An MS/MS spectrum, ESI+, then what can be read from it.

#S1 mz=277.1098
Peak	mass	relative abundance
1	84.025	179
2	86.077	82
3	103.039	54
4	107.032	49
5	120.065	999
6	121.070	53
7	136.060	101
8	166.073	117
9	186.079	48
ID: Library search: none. No formula scored well. Small ions: 120.065 C4H10NO3+, 103.039 C4H7O3+. tR 160 s.

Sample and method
MS platform: maXis
Study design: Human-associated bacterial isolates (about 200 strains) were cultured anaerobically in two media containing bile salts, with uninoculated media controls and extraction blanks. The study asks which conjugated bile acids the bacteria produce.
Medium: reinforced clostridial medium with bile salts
Strain: Lactobacillus gasseri EX336960VC16
Extract: methanol
Method: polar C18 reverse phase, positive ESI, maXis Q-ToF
Run type: medium control
Time: 72 h anaerobic incubation
Title: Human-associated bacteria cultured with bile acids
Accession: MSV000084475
